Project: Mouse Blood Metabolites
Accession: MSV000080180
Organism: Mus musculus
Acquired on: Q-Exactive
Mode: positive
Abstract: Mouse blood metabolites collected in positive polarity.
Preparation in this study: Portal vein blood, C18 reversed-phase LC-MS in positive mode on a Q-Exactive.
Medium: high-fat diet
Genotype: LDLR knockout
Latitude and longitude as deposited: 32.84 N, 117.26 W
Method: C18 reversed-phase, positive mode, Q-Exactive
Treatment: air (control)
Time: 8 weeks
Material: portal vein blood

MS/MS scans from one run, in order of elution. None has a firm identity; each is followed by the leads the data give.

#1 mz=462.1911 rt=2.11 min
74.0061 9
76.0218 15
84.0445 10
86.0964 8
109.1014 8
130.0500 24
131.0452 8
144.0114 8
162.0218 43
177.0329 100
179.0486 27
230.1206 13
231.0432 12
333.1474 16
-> Losses from the precursor: C5H7NO3 to 333.1474. Fragment formulas: 333.1474 C14H25N2O5S+, 162.0218 C5H8NO3S+, 130.0500 C5H8NO3+, 76.0218 C2H6NS+. C19H32N3O8S+; most likely C19H31N3O8S as [M+H]+. No structure assigned.

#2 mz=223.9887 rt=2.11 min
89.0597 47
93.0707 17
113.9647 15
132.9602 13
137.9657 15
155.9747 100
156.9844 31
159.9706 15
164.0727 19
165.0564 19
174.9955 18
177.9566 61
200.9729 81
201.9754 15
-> Reads as inorganic or metal-containing ion.

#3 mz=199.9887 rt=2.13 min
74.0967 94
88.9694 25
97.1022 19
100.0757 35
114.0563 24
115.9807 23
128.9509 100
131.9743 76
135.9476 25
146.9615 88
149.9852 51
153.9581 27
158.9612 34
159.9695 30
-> Reads as inorganic or metal-containing ion.

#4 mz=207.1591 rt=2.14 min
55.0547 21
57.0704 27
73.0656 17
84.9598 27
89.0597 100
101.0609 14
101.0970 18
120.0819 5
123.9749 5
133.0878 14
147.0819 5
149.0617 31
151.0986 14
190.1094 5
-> Peaks explained: 89.0597 C4H9O2+, 57.0704 C4H9+. [M+H]+ of C10H22O4, probably Triethylene glycol monobutyl ether, CCCCOCCOCCOCCO.
Ranked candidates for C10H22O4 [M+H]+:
  Triethylene glycol monobutyl ether, CCCCOCCOCCOCCO 0.82
  none of these 0.18

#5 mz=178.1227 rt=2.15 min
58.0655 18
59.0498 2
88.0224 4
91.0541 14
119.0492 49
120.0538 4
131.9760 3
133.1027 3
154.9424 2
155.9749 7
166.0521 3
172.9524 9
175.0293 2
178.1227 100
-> Losses from the precursor: C3H9N to 119.0492. Ion formula C11H16NO+; adduct and structure open. This scan alone may not settle the call.
Ranked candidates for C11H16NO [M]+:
  (2-formylphenyl)methyl-trimethylazanium, C[N+](C)(C)Cc1ccccc1C=O 0.25
  (3-formylphenyl)methyl-trimethylazanium, C[N+](C)(C)Cc1cccc(C=O)c1 0.20
  trimethyl(phenacyl)azanium, C[N+](C)(C)CC(=O)c1ccccc1 0.09
  none of these 0.46

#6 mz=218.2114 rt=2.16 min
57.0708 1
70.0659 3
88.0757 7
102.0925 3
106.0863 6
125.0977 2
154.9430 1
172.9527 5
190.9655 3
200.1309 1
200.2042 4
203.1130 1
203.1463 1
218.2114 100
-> Ion formula C12H28NO2+; adduct and structure open.

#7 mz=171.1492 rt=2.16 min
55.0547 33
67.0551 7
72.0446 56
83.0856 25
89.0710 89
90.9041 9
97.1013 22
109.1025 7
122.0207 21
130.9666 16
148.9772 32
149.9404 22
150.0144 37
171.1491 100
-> Fragments: 97.1013 C7H13+, 89.0710 C3H9N2O+, 83.0856 C6H11+, 72.0446 C3H6NO+, 67.0551 C5H7+, 55.0547 C4H7+. Tentatively 3-Cyclohexyl-1,1-dimethylurea, CN(C)C(=O)NC1CCCCC1 (C9H18N2O, [M+H]+).
Ranked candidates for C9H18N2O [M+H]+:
  3-Cyclohexyl-1,1-dimethylurea, CN(C)C(=O)NC1CCCCC1 0.60
  none of these 0.40

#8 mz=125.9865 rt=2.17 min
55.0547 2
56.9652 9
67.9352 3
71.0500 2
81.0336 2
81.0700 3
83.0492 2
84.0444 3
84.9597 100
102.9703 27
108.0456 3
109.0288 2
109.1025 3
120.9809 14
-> Reads as calcium adduct ion (CaC3H4NO2+).

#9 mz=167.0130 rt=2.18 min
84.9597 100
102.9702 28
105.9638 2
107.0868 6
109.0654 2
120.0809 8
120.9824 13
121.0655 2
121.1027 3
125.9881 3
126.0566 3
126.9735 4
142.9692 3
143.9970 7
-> Reads as calcium adduct ion (CaC5H7N2O2+). This scan alone may not settle the call.

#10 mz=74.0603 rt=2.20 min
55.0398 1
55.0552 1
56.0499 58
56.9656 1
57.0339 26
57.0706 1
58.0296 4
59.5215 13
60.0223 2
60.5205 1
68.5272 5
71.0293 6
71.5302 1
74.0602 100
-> Losses from the precursor: NH3 to 57.0339, H2O to 56.0499. Main product ions: 57.0339 C3H5O+, 56.0499 C3H6N+. C3H8NO+; most likely C3H7NO as [M+H]+. No structure assigned.
Ranked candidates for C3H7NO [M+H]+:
  Aminoacetone, CC(=O)CN 0.39
  Propanamide, CCC(N)=O 0.04
  3-Aminopropanal, NCCC=O 0.03
  none of these 0.54

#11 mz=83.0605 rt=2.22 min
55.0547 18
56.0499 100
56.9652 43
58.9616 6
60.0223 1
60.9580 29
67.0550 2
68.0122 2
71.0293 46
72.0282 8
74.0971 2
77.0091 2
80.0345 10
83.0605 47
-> Losses from the precursor: HCN to 56.0499. Ion formula C4H7N2+; adduct and structure open. This scan alone may not settle the call.

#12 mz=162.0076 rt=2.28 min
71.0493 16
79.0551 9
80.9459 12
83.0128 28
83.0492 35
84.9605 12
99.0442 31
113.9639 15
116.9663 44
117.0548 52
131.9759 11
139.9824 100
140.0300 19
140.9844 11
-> Reads as inorganic or metal-containing ion. This scan alone may not settle the call.

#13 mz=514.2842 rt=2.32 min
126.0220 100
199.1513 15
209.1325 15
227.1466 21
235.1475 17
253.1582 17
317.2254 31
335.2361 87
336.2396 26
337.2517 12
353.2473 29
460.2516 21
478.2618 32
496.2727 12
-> Losses from the precursor: H2O to 496.2727, 2 H2O to 478.2618, 3 H2O to 460.2516. Main product ions: 478.2618 C26H40NO5S+, 335.2361 C24H31O+, 126.0220 C2H8NO3S+. Tentatively 7-oxo-taurodeoxycholate, CC(CCC(=O)NCCS(=O)(=O)O)C1CCC2C3C(=O)CC4CC(O)CCC4(C)C3CC(O)C12C (C26H43NO7S, [M+H]+). Class: Steroids and steroid derivatives.
Ranked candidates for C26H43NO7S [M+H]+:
  7-oxo-taurodeoxycholate, CC(CCC(=O)NCCS(=O)(=O)O)C1CCC2C3C(=O)CC4CC(O)CCC4(C)C3CC(O)C12C 0.53
  none of these 0.47

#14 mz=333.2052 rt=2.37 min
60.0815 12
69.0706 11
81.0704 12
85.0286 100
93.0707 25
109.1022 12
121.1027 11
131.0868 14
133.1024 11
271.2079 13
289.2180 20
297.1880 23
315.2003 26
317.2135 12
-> Low-mass fragments fit 109.1022 C8H13+, 93.0707 C7H9+, 85.0286 C4H5O2+, 81.0704 C6H9+, 69.0706 C5H9+, 60.0815 C3H10N+. Possible markers: 85.0286 (the acylcarnitine marker). Formula: undetermined. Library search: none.

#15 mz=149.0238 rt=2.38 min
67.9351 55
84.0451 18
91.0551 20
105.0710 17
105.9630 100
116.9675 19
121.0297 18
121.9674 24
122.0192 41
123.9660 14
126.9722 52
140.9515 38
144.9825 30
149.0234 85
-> Reads as inorganic or metal-containing ion.

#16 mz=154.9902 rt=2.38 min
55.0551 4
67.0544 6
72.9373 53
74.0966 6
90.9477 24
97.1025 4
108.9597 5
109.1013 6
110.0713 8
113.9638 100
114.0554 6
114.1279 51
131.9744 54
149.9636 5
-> Reads as inorganic or metal-containing ion.

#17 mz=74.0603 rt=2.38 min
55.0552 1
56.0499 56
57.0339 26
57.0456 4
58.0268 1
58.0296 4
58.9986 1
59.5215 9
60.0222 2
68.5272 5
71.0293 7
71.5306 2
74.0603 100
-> Losses from the precursor: NH3 to 57.0339, H2O to 56.0499. Assigned ions: 58.0296 C2H4NO+, 57.0339 C3H5O+, 56.0499 C3H6N+. C3H8NO+; most likely C3H7NO as [M+H]+. No structure assigned.
Ranked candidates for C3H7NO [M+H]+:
  Aminoacetone, CC(=O)CN 0.38
  Propanamide, CCC(N)=O 0.04
  3-Aminopropanal, NCCC=O 0.03
  none of these 0.55

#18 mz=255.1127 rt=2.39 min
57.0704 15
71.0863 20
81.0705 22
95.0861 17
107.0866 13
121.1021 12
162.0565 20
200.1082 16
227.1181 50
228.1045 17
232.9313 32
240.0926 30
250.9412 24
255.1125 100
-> Losses from the precursor: CO to 227.1181. Best ion formula, uncertain: C15H15N2O2+. May be an in-source fragment.

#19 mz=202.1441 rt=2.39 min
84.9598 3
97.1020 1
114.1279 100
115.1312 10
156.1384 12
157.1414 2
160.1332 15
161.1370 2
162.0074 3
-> Losses from the precursor: C2H2O to 160.1332, CH2O2 to 156.1384. Fragment formulas: 160.1332 C8H18NO2+, 156.1384 C9H18NO+, 114.1279 C7H16N+. [M+H]+ of C10H19NO3, probably N-Acetylaminooctanoic acid, CCCCCCC(NC(C)=O)C(=O)O.
Ranked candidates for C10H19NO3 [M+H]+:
  N-Acetylaminooctanoic acid, CCCCCCC(NC(C)=O)C(=O)O 0.73
  none of these 0.27

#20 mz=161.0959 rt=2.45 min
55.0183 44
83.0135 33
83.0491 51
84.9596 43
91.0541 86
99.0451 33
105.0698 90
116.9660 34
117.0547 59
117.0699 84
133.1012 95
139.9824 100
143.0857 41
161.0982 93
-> Losses from the precursor: H2O to 143.0857, CO to 133.1012, C6H6 to 83.0491. Low-mass fragments fit 143.0857 C11H11+, 133.1012 C10H13+, 117.0699 C9H9+, 105.0698 C8H9+, 91.0541 C7H7+, 55.0183 C3H3O+. Possible markers: 91.0541 (benzyl or tropylium). Formula: undetermined. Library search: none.

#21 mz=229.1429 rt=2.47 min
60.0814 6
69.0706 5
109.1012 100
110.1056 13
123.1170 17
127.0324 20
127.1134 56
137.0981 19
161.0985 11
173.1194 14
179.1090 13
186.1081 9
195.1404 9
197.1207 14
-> Best ion formula, uncertain: C12H21O4+. This scan alone may not settle the call.

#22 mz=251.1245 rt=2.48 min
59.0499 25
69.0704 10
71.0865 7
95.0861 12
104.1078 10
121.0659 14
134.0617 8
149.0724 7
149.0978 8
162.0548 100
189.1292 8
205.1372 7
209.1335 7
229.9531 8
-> Low-mass fragments fit 104.1078 C5H14NO+, 95.0861 C7H11+, 71.0865 C5H11+, 69.0704 C5H9+, 59.0499 C3H7O+. Formula: undetermined. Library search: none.

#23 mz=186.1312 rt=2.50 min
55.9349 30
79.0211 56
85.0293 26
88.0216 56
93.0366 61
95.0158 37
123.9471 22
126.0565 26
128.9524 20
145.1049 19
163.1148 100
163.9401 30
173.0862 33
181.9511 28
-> Assigned ions: 145.1049 C8H17S+, 88.0216 C3H6NS+. Best ion formula, uncertain: C10H20NS+. Some main peaks are unassigned, so the spectrum may be mixed.

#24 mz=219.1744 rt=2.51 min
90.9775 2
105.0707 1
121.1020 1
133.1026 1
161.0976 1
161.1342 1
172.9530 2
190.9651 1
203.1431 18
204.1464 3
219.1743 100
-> Ion formula C15H23O+; adduct and structure open. This scan alone may not settle the call.
Ranked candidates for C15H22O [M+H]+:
  3,5-Di-tert-butylbenzaldehyde, CC(C)(C)c1cc(C=O)cc(C(C)(C)C)c1 0.17
  none of these 0.83

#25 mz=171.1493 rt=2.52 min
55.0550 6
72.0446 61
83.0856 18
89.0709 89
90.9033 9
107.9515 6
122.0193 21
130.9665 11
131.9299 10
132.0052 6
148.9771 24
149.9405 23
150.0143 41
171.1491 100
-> Main product ions: 89.0709 C3H9N2O+, 83.0856 C6H11+, 72.0446 C3H6NO+. Tentatively 3-Cyclohexyl-1,1-dimethylurea, CN(C)C(=O)NC1CCCCC1 (C9H18N2O, [M+H]+).
Ranked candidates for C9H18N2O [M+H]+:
  3-Cyclohexyl-1,1-dimethylurea, CN(C)C(=O)NC1CCCCC1 0.52
  none of these 0.48

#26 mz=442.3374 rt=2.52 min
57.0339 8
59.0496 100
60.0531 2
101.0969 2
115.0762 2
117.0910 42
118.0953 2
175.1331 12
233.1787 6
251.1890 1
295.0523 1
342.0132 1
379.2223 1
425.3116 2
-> Fragment formulas: 175.1331 C9H19O3+, 117.0910 C6H13O2+, 59.0496 C3H7O+, 57.0339 C3H5O+. [M+NH4]+ of C21H44O8, probably PPG (7), CC(O)COC(C)COC(C)COC(C)COC(C)COC(C)COC(C)CO.
Ranked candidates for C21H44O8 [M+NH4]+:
  PPG (7), CC(O)COC(C)COC(C)COC(C)COC(C)COC(C)COC(C)CO 0.86
  CC(O)COCC(C)OCC(C)OCC(C)OCC(C)OCC(C)OCC(C)O 0.03
  none of these 0.11

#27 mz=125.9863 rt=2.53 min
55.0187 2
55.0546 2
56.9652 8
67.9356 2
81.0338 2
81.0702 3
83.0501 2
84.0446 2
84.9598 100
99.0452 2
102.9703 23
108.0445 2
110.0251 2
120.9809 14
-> Reads as calcium adduct ion (CaC3H4NO2+).

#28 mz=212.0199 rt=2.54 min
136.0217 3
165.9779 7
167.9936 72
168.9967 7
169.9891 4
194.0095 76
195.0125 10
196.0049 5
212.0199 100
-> Losses from the precursor: H2O to 194.0095. Fragments: 194.0095 C9H8NS2+, 167.9936 C7H6NS2+, 165.9779 C7H4NS2+. [M+H]+ of C9H9NOS2, probably 2-(1,3-benzothiazol-2-ylsulfanyl)ethanol, OCCSc1nc2ccccc2s1. Class: Benzothiazoles.
Ranked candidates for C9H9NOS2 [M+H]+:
  2-(1,3-benzothiazol-2-ylsulfanyl)ethanol, OCCSc1nc2ccccc2s1 0.79
  none of these 0.21

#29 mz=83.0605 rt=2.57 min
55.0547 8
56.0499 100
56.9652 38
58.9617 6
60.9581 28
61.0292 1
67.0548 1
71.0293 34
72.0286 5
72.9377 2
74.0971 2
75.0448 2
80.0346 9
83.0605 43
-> Losses from the precursor: HCN to 56.0499. Tentatively Fomepizole, Cc1cn[nH]c1 (C4H6N2, [M+H]+).
Ranked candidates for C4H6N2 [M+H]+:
  Fomepizole, Cc1cn[nH]c1 0.51
  4-methylimidazole, Cc1cnc[nH]1 0.07
  none of these 0.42
